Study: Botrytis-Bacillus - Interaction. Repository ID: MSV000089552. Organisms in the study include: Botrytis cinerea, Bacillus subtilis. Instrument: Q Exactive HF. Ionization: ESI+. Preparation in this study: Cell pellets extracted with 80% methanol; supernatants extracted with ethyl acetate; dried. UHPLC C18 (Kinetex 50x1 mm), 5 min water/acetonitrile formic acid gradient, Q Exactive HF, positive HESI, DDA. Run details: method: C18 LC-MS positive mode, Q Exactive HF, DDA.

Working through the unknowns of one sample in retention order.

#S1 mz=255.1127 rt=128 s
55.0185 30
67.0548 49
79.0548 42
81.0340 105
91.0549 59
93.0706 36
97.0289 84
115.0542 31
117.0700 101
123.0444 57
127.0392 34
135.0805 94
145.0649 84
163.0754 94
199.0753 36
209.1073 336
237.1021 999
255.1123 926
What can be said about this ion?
C15H15N2O2+; most likely C15H14N2O2 as [M+H]+. No structure assigned.
Peaks: 67.0548 C5H7+ | 79.0548 C6H7+ | 81.0340 C5H5O+ | 91.0549 C7H7+ | 97.0289 C5H5O2+ | 117.0700 C9H9+ | 123.0444 C7H7O2+ | 135.0805 C9H11O+ | 145.0649 C10H9O+ | 163.0754 C10H11O2+ | 209.1073 C14H13N2+ | 237.1021 C15H13N2O+ | 255.1123 C15H15N2O2+ precursor
Candidates for C15H14N2O2 [M+H]+, with the chance of each: Oxopropaline G, Cc1cnc(C(=O)CCO)c2[nH]c3ccccc3c12 0.09 | O=C(O)CCCc1nccc2c1[nH]c1ccccc12 (in silico) 0.06 | 3-benzo[g]quinoxalin-3-ylpropane-1,2-diol, OCC(O)Cc1cnc2cc3ccccc3cc2n1 0.04 | Cc1cc(CO)[nH]c1C=C1C(=O)Nc2ccccc21 0.03 | CC(O)c1cccc2nc3c(CO)cccc3nc12 (in silico) 0.03 | none of these 0.75

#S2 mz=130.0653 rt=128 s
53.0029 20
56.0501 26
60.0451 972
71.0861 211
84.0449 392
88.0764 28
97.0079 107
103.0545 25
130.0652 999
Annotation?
Ion formula probably C9H8N+. This scan alone may not settle the call.

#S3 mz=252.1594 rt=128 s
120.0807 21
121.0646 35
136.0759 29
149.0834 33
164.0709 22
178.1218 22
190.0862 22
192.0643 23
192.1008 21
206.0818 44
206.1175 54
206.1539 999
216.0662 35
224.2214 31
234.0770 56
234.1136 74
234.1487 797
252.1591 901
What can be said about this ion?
C14H22NO3+; most likely C14H21NO3 as [M+H]+. No structure assigned.
Peaks: 206.1175 C12H16NO2+ | 206.1539 C13H20NO+ | 234.1487 C14H20NO2+ | 252.1591 C14H22NO3+ precursor
Candidates for C14H21NO3 [M+H]+, with the chance of each: CC(C)CC(NCCc1ccc(O)cc1)C(=O)O 0.10 | 8-(5-hydroxy-6-methyl-2-pyridinyl)octanoic acid, Cc1nc(CCCCCCCC(=O)O)ccc1O 0.06 | 2-[(2-hydroxy-2-phenylethyl)amino]-4-methylpentanoic acid, CC(C)CC(NCC(O)c1ccccc1)C(=O)O 0.05 | none of these 0.79

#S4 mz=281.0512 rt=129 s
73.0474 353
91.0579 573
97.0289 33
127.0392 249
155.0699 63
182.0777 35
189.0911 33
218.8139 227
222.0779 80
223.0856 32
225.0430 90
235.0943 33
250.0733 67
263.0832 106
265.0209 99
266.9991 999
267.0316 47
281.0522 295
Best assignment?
Likely siloxane background ion.

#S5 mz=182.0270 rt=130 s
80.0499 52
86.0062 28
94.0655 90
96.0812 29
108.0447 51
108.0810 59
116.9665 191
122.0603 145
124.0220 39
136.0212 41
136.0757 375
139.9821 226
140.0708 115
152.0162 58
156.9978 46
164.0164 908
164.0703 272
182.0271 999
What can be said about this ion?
C8H8NO2S+; most likely C8H7NO2S as [M+H]+. No structure assigned.

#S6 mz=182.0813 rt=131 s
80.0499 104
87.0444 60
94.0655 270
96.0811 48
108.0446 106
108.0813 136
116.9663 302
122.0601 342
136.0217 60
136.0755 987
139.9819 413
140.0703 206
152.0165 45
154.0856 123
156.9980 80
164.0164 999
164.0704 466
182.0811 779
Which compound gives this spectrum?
C9H12NO3+; most likely C9H11NO3 as [M+H]+. No structure assigned.
Peaks: 80.0499 C5H6N+ | 87.0444 C4H7O2+ | 94.0655 C6H8N+ | 96.0811 C6H10N+ | 108.0446 C6H6NO+ | 108.0813 C7H10N+ | 122.0601 C7H8NO+ | 136.0755 C8H10NO+ | 140.0703 C7H10NO2+ | 164.0704 C9H10NO2+ | 182.0811 C9H12NO3+ precursor

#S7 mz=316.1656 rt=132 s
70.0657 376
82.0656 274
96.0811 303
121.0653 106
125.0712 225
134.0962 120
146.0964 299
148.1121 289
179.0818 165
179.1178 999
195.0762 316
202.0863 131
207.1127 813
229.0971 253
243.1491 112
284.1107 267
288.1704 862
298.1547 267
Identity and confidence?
C17H22N3O3+; most likely C17H21N3O3 as [M+H]+. No structure assigned.
Peaks: 70.0657 C4H8N+ | 82.0656 C5H8N+ | 96.0811 C6H10N+ | 121.0653 C8H9O+ | 125.0712 C6H9N2O+ | 134.0962 C9H12N+ | 146.0964 C10H12N+ | 148.1121 C10H14N+ | 179.0818 C9H11N2O2+ | 179.1178 C10H15N2O+ | 195.0762 C9H11N2O3+ | 202.0863 C12H12NO2+ | 207.1127 C11H15N2O2+ | 229.0971 C13H13N2O2+ | 243.1491 C15H19N2O+ | 288.1704 C16H22N3O2+

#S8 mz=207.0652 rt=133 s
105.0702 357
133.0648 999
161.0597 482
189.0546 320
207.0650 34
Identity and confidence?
C11H11O4+; most likely C11H10O4 as [M+H]+. No structure assigned.
Peaks: 105.0702 C8H9+ | 133.0648 C9H9O+ | 161.0597 C10H9O2+ | 189.0546 C11H9O3+ | 207.0650 C11H11O4+ precursor

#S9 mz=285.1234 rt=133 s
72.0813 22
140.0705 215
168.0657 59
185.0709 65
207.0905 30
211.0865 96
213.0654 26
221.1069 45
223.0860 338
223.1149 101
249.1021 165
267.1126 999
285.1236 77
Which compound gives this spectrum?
[M+H]+ of C16H16N2O3; a weak lead is Fusarindole D, O=C(CCC(O)CO)c1nccc2c1[nH]c1ccccc12 or something close to it. Class: Harmala alkaloids.
Peaks: 140.0705 C7H10NO2+ | 168.0657 C8H10NO3+ | 185.0709 C11H9N2O+ | 211.0865 C13H11N2O+ | 249.1021 C16H13N2O+ | 267.1126 C16H15N2O2+ | 285.1236 C16H17N2O3+ precursor
Candidates for C16H16N2O3 [M+H]+, with the chance of each: Fusarindole D, O=C(CCC(O)CO)c1nccc2c1[nH]c1ccccc12 0.31 | Fusarindole E, O=C(c1nccc2c1[nH]c1ccccc12)C(O)CCCO 0.08 | CC(O)C(O)CC(=O)c1nccc2c1[nH]c1ccccc12 (in silico) 0.03 | none of these 0.58

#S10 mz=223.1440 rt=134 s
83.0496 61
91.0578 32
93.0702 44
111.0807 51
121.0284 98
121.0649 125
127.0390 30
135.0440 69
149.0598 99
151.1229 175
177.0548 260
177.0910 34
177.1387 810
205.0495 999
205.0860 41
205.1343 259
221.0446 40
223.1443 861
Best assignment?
Composition C12H19N2O2+; not identified further.
Peaks: 83.0496 C5H7O+ | 93.0702 C7H9+ | 111.0807 C7H11O+ | 121.0284 C7H5O2+ | 121.0649 C8H9O+ | 135.0440 C8H7O2+ | 149.0598 C9H9O2+ | 151.1229 C9H15N2+ | 177.1387 C11H17N2+ | 205.1343 C12H17N2O+ | 223.1443 C12H19N2O2+ precursor

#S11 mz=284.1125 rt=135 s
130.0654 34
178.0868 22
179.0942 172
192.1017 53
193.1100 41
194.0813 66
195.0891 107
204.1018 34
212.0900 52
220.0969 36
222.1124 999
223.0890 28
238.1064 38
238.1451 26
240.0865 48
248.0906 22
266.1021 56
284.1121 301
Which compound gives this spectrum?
C13H18NO6+; most likely C13H17NO6 as [M+H]+. No structure assigned.
Peaks: 179.0942 C10H13NO2+• | 192.1017 C11H14NO2+ | 194.0813 C10H12NO3+ | 195.0891 C10H13NO3+• | 222.1124 C12H16NO3+ | 240.0865 C11H14NO5+ | 266.1021 C13H16NO5+ | 284.1121 C13H18NO6+ precursor

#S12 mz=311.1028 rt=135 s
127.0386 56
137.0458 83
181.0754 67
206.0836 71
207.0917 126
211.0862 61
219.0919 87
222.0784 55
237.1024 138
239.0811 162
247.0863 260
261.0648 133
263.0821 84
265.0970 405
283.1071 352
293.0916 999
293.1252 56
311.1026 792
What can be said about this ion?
C17H15N2O4+; most likely C17H14N2O4 as [M+H]+. No structure assigned.

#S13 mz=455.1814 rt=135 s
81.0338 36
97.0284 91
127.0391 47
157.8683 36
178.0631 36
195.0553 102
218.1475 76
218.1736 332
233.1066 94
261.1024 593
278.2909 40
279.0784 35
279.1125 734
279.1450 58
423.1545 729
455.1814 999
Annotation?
Fragments with one fitting formula: 127.0391 C6H7O3+, 97.0284 C5H5O2+. No confident formula. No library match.

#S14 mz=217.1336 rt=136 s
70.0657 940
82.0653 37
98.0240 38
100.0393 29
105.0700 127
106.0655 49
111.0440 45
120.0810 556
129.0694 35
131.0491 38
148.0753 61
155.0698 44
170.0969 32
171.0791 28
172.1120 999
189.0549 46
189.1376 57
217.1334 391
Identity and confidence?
C13H17N2O+; most likely C13H16N2O as [M+H]+. No structure assigned.
Peaks: 70.0657 C4H8N+ | 105.0700 C8H9+ | 106.0655 C7H8N+ | 120.0810 C8H10N+ | 148.0753 C9H10NO+ | 172.1120 C12H14N+ | 217.1334 C13H17N2O+ precursor

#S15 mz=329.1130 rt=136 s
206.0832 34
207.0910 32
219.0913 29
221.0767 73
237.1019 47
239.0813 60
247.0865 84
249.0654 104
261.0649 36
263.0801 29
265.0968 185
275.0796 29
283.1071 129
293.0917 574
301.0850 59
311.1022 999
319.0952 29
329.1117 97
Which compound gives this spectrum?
C17H17N2O5+; most likely C17H16N2O5 as [M+H]+. No structure assigned.

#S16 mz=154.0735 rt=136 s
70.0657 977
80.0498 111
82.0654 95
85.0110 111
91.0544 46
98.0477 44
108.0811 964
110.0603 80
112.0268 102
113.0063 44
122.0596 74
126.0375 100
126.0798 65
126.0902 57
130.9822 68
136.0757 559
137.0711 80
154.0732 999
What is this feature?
Mass differences fit C3H6 to 112.0268. Fragments with one fitting formula: 137.0711 C7H9N2O+, 110.0603 C6H8NO+, 108.0811 C7H10N+, 82.0654 C5H8N+, 80.0498 C5H6N+. No confident formula. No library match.

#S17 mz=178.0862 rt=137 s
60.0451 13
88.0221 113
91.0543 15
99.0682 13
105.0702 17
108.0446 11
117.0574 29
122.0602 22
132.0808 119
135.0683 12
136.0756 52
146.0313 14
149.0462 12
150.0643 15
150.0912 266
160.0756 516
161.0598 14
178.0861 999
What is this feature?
C10H12NO2+; most likely C10H11NO2 as [M+H]+. No structure assigned.
Peaks: 122.0602 C7H8NO+ | 132.0808 C9H10N+ | 136.0756 C8H10NO+ | 150.0912 C9H12NO+ | 160.0756 C10H10NO+ | 178.0861 C10H12NO2+ precursor

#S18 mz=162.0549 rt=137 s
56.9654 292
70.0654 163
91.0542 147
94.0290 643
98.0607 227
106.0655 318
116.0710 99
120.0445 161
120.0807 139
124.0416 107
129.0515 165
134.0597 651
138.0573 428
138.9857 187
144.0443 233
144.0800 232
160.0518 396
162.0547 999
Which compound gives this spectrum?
C9H8NO2+; most likely C9H7NO2 as [M+H]+. No structure assigned.

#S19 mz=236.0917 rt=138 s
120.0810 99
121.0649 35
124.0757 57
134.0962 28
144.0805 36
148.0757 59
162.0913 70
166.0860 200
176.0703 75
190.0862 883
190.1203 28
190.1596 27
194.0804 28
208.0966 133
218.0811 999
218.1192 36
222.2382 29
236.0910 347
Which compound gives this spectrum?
C12H14NO4+; most likely C12H13NO4 as [M+H]+. No structure assigned.
Peaks: 120.0810 C8H10N+ | 124.0757 C7H10NO+ | 148.0757 C9H10NO+ | 162.0913 C10H12NO+ | 166.0860 C9H12NO2+ | 176.0703 C10H10NO2+ | 190.0862 C11H12NO2+ | 208.0966 C11H14NO3+ | 218.0811 C12H12NO3+ | 236.0910 C12H14NO4+ precursor
Candidates for C12H13NO4 [M+H]+, with the chance of each: 2-(2-oxopropanoylamino)-3-phenylpropanoic acid, CC(=O)C(=O)NC(Cc1ccccc1)C(=O)O 0.26 | none of these 0.74

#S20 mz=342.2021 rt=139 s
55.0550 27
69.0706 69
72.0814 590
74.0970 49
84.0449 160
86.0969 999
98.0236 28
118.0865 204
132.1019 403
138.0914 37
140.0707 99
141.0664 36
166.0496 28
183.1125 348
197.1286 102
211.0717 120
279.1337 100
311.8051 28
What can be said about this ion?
C16H28N3O5+; most likely C16H27N3O5 as [M+H]+. No structure assigned. Class: Carboxylic acids and derivatives.
Peaks: 69.0706 C5H9+ | 72.0814 C4H10N+ | 74.0970 C4H12N+ | 84.0449 C4H6NO+ | 86.0969 C5H12N+ | 118.0865 C5H12NO2+ | 132.1019 C6H14NO2+ | 140.0707 C7H10NO2+ | 183.1125 C9H15N2O2+ | 197.1286 C10H17N2O2+ | 211.0717 C9H11N2O4+ | 279.1337 C14H19N2O4+
Candidates for C16H27N3O5 [M+H]+, with the chance of each: CC(C)CC(NC(=O)C(NC(=O)C1CCC(=O)N1)C(C)C)C(=O)O (in silico) 0.09 | CCC(C)C(NC(=O)C(NC(=O)C1CCC(=O)N1)C(C)C)C(=O)O (in silico) 0.04 | none of these 0.87

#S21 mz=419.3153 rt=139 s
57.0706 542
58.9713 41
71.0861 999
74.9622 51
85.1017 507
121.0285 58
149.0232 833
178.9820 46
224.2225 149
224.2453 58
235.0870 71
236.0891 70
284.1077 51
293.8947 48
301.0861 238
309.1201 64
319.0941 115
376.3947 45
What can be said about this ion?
C26H43O4+; most likely C26H42O4 as [M+H]+. No structure assigned. Class: Benzene and substituted derivatives.
Peaks: 57.0706 C4H9+ | 71.0861 C5H11+ | 85.1017 C6H13+ | 121.0285 C7H5O2+ | 149.0232 C8H5O3+
Candidates for C26H42O4 [M+H]+, with the chance of each: Diisononyl phthalate, CC(C)CCCCCCOC(=O)c1ccccc1C(=O)OCCCCCCC(C)C 0.30 | Bis(3,5,5-trimethylhexyl) phthalate, CC(CCOC(=O)c1ccccc1C(=O)OCCC(C)CC(C)(C)C)CC(C)(C)C 0.05 | bis(2,4-dimethylheptyl) benzene-1,2-dicarboxylate, CCCC(C)CC(C)COC(=O)c1ccccc1C(=O)OCC(C)CC(C)CCC 0.03 | none of these 0.62

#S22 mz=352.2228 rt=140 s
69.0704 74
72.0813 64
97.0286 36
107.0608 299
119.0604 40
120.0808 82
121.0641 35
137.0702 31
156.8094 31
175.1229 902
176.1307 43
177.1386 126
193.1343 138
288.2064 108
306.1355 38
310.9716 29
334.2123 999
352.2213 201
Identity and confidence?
C18H30N3O4+; most likely C18H29N3O4 as [M+H]+. No structure assigned. Class: Carboxylic acids and derivatives.
Peaks: 69.0704 C5H9+ | 72.0813 C4H10N+ | 107.0608 C6H7N2+ | 120.0808 C8H10N+ | 175.1229 C11H15N2+ | 177.1386 C11H17N2+ | 193.1343 C11H17N2O+ | 352.2213 C18H30N3O4+ precursor

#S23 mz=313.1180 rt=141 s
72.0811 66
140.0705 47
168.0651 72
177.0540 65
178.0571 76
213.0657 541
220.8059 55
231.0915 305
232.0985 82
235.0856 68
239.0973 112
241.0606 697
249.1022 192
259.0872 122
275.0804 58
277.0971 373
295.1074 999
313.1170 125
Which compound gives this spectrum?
C17H17N2O4+; most likely C17H16N2O4 as [M+H]+. No structure assigned.
Peaks: 72.0811 C4H10N+ | 140.0705 C7H10NO2+ | 168.0651 C8H10NO3+ | 213.0657 C12H9N2O2+ | 231.0915 C16H11N2+ | 241.0606 C13H9N2O3+ | 249.1022 C16H13N2O+ | 259.0872 C17H11N2O+ | 277.0971 C17H13N2O2+ | 313.1170 C17H17N2O4+ precursor

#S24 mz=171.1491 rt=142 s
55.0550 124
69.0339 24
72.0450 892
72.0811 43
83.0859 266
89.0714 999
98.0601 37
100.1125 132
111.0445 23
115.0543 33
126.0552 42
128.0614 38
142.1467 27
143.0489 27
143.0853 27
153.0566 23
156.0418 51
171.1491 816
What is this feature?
C9H19N2O+; most likely C9H18N2O as [M+H]+. No structure assigned.
Peaks: 55.0550 C4H7+ | 72.0450 C3H6NO+ | 72.0811 C4H10N+ | 83.0859 C6H11+ | 89.0714 C3H9N2O+ | 100.1125 C6H14N+ | 171.1491 C9H19N2O+ precursor
Candidates for C9H18N2O [M+H]+, with the chance of each: 3-Cyclohexyl-1,1-dimethylurea, CN(C)C(=O)NC1CCCCC1 0.27 | none of these 0.73

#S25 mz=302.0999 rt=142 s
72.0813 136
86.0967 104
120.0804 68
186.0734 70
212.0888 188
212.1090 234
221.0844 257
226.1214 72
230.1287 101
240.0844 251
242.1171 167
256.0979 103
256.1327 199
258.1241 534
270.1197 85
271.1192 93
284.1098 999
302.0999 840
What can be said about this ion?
Ion formula probably C14H17NNaO5+. This scan alone may not settle the call.
